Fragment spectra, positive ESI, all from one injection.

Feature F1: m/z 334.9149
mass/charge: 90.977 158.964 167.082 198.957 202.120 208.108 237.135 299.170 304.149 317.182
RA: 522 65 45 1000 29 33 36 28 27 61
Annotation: Likely inorganic or metal-containing ion. (p = 0.80). RT 0.6 min.

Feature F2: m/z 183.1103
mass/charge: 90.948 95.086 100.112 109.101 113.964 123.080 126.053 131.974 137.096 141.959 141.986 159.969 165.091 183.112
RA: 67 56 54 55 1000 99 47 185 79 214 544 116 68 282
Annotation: Low-mass fragments fit 100.112 C6H14N+. RT 0.6 min.

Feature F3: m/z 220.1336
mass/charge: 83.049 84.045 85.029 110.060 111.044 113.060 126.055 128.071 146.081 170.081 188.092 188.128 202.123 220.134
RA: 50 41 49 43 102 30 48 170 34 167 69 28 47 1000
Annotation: Precursor loses H2O to 202.123. Likely formula C13H17NO2 ([M+H]+, ion C13H18NO2+). (p = 0.79). RT 0.7 min.

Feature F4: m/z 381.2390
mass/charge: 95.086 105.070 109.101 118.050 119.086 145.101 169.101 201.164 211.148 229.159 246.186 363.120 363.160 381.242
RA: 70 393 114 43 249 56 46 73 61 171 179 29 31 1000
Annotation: Formula candidates: C20H33N2O5+ (score 0.55, explains 85%). Under C20H33N2O5+: peaks explained: 246.186 C16H24NO+, 229.159 C16H21O+, 201.164 C15H21+, 119.086 C9H11+, 109.101 C8H13+, 105.070 C8H9+. RT 0.7 min.

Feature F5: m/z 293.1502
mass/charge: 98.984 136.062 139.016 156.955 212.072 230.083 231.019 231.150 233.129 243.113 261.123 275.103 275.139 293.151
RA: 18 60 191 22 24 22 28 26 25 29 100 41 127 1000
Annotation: Precursor loses H2O to 275.139, CH4O to 261.123, C2H4O2 to 233.129. Composition C15H21N2O4+; not identified further. A better scan would help confirm this. RT 0.7 min.

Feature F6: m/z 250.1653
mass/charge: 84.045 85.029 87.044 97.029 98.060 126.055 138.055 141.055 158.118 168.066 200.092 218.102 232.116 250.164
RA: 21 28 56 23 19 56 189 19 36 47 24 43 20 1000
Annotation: Low-mass fragments fit 158.118 C8H16NO2+, 87.044 C4H7O2+. RT 0.8 min.

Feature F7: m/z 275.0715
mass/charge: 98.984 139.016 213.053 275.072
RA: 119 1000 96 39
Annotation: Formula candidates: C8H20O6PS+ (score 0.33, explains 87%); C13H16NaO3S+ (score 0.09, explains 87%). RT 0.8 min.

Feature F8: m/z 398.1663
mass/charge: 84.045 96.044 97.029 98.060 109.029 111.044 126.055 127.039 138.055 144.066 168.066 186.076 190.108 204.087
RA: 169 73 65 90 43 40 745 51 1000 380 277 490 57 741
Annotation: Tentatively COC1C(O)C(CO)OC(OC2C(O)C(CO)OC(O)C2NC(C)=O)C1O or a related isomer (C15H27NO11, [M+H]+). (p = 0.52). RT 0.8 min.

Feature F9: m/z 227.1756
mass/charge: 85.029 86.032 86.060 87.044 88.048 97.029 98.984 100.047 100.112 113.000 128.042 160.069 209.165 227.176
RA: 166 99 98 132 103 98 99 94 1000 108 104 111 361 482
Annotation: Precursor loses H2O to 209.165. Fragment formulas: 209.165 C12H21N2O+, 100.112 C6H14N+, 85.029 C4H5O2+. Best ion formula, uncertain: C12H23N2O2+. (p = 0.84). RT 0.9 min.

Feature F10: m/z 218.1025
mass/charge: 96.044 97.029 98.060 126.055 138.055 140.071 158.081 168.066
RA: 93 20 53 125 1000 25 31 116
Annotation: Tentatively COC1C(CO)OC(O)C(NC(C)=O)C1O or a related isomer (C9H17NO6, [M+H-H2O]+). Likely class: Organooxygen compounds. (p = 0.50). RT 0.9 min.
Ranked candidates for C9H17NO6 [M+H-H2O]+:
- COC1C(CO)OC(O)C(NC(C)=O)C1O: 0.16
- COC1C(O)C(CO)OC(O)C1NC(C)=O: 0.16
- COCC1OC(O)C(NC(C)=O)C(O)C1O: 0.09
- Methyl 2-acetamido-2-deoxy-glucopyranoside, COC1OC(CO)C(O)C(O)C1NC(C)=O: 0.07
- none of these: 0.52

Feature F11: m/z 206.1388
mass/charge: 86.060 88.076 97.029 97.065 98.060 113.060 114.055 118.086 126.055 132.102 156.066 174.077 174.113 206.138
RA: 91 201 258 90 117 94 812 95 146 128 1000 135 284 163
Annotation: Precursor loses CH4O to 174.113. Composition C9H20NO4+; not identified further. Much of the strong signal is not assigned to this ion. RT 1.1 min.

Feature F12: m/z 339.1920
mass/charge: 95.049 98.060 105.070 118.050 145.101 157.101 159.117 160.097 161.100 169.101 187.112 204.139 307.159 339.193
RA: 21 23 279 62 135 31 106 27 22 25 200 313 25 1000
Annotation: Low-mass fragments fit 159.117 C12H15+, 157.101 C12H13+, 145.101 C11H13+, 118.050 C4H8NO3+, 105.070 C8H9+. Formula candidates: C17H27N2O5+ (score 0.87, explains 78%). The first would be C17H26N2O5 as [M+H]+. RT 1.2 min.

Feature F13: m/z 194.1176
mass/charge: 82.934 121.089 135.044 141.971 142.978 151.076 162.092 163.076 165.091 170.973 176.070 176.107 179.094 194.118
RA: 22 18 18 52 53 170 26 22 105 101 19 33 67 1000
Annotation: Precursor loses H2O to 176.107, CH5N to 163.076, CH4O to 162.092, C3H9N to 135.044. Peaks explained: 176.107 C11H14NO+, 165.091 C10H13O2+, 151.076 C9H11O2+. Likely formula C11H15NO2 ([M+H]+, ion C11H16NO2+). (p = 0.90). RT 1.3 min.
Ranked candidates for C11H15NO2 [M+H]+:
- 7-methoxy-2-methyl-3,4-dihydro-1H-isoquinolin-6-ol, COc1cc2c(cc1O)CCN(C)C2: 0.21
- Corypalline, COc1cc2c(cc1O)CN(C)CC2: 0.15
- 5-methoxy-2-methyl-3,4-dihydro-1H-isoquinolin-7-ol, COc1cc(O)cc2c1CCN(C)C2: 0.06
- n-methylsalsolinol, CC1c2cc(O)c(O)cc2CCN1C: 0.04
- none of these: 0.54

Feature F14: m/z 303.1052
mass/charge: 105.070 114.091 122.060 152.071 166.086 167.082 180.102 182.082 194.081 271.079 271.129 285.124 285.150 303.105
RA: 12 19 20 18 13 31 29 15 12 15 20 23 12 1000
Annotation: Precursor loses CH4O to 271.079. Best ion formula, uncertain: C11H20NaO8+. Another ion of the same compound would help confirm this. RT 1.7 min.

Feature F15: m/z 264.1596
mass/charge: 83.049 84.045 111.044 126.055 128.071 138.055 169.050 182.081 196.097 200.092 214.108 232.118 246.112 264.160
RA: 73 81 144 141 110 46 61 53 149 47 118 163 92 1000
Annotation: Precursor loses C5H8 to 196.097. Main product ions: 196.097 C10H14NO3+, 128.071 C6H10NO2+, 126.055 C6H8NO2+, 111.044 C6H7O2+. Composition C15H22NO3+; not identified further. (p = 0.97). RT 1.8 min.

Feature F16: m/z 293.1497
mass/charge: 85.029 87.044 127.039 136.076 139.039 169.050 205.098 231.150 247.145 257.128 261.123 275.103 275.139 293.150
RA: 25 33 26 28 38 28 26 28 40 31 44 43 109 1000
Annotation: Precursor loses H2O to 275.139, CH4O to 261.123, 2 H2O to 257.128, CH2O2 to 247.145. Composition C15H21N2O4+; not identified further. A better scan would help confirm this. (p = 0.90). RT 2.4 min.

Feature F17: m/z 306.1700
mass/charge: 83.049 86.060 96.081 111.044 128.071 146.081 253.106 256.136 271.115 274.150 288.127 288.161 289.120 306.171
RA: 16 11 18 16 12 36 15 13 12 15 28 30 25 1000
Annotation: Best ion formula, uncertain: C17H24NO4+. (p = 0.81). RT 2.4 min.

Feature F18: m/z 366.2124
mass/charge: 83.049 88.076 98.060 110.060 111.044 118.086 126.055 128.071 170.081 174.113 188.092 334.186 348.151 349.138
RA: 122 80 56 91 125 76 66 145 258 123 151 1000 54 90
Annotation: Precursor loses CH4O to 334.186. Fragment formulas: 334.186 C15H28NO7+, 188.092 C8H14NO4+, 174.113 C8H16NO3+, 170.081 C8H12NO3+, 128.071 C6H10NO2+, 111.044 C6H7O2+. Likely formula C16H31NO8 ([M+H]+, ion C16H32NO8+). (p = 0.87). RT 2.4 min.

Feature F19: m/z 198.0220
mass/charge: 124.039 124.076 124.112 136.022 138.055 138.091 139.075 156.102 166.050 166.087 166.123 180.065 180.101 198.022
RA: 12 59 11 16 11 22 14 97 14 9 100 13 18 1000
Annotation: Low-mass fragments fit 138.055 C7H8NO2+, 124.039 C6H6NO2+. RT 2.5 min.

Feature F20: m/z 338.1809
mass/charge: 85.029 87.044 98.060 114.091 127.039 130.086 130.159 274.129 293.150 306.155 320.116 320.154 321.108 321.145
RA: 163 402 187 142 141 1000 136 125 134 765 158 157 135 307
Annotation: Precursor loses CH4O to 306.155. Best ion formula, uncertain: C14H28NO8+. This spectrum alone may not be enough to confirm it. (p = 0.58). RT 2.5 min.

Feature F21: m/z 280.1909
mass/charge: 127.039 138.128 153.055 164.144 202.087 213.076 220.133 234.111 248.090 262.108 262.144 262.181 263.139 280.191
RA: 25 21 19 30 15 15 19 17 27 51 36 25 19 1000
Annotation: Reads as calcium adduct ion (CaC10H30N3O3+). (p = 0.55). RT 2.5 min.

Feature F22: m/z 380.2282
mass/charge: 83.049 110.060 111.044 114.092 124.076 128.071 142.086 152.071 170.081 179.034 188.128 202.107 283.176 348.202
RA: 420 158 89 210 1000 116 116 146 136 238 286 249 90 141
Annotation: Precursor loses CH4O to 348.202. Likely formula C17H33NO8 ([M+H]+, ion C17H34NO8+). (p = 0.72). RT 2.6 min.

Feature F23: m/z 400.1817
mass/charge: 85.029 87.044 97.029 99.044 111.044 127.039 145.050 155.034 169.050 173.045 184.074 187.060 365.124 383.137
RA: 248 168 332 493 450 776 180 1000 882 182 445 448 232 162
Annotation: Low-mass fragments fit 169.050 C8H9O4+, 155.034 C7H7O4+, 127.039 C6H7O3+, 111.044 C6H7O2+, 99.044 C5H7O2+. RT 2.6 min.

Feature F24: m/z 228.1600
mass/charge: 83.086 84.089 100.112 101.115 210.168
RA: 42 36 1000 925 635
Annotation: Best ion formula, uncertain: C12H22NO3+. Another ion of the same compound would help confirm this. RT 2.8 min.

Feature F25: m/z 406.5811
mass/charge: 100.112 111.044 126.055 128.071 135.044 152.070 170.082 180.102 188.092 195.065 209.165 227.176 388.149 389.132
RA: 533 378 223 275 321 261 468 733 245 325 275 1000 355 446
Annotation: Low-mass fragments fit 170.082 C8H12NO3+, 152.070 C8H10NO2+, 128.071 C6H10NO2+, 111.044 C6H7O2+, 100.112 C6H14N+. RT 2.8 min.

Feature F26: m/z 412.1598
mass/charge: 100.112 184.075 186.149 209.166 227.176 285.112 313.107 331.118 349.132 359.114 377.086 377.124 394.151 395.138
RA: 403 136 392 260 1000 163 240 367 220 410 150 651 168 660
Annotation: Best ion formula, uncertain: C19H26NO9+. A better scan would help confirm this. (p = 0.70). RT 2.9 min.

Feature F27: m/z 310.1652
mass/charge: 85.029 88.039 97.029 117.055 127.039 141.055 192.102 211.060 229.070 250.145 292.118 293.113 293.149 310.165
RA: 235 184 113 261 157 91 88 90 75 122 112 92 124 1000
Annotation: Precursor loses C2H4O2 to 250.145. Fragments: 127.039 C6H7O3+, 117.055 C5H9O3+, 88.039 C3H6NO2+, 85.029 C4H5O2+. Best ion formula, uncertain: C16H24NO5+. (p = 0.84). RT 3.0 min.

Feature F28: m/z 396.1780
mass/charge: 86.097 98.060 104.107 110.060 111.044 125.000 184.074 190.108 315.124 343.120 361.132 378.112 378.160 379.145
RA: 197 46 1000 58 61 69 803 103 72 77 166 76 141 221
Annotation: Fragment formulas: 190.108 C8H16NO4+, 184.074 C5H15NO4P+, 125.000 C2H6O4P+, 111.044 C6H7O2+, 104.107 C5H14NO+, 86.097 C5H12N+. A weak lead: LPC 8:2;O, C16H30NO8P, [M+H]+. (p = 0.72). RT 3.0 min.

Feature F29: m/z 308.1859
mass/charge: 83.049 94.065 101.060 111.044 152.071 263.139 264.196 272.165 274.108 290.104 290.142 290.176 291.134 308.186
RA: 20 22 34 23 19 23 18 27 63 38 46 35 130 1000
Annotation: Precursor loses H2O to 290.176, 2 H2O to 272.165, CO2 to 264.196. Composition C17H26NO4+; not identified further. Another ion of the same compound would help confirm this. (p = 0.97). RT 3.0 min.

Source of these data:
Source given for the study: Ocean Environmental Samples
Mass spectrometer: Q Exactive
Study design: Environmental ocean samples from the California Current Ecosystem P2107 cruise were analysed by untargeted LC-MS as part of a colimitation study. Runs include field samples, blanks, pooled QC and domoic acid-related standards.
Method: Q Exactive
Data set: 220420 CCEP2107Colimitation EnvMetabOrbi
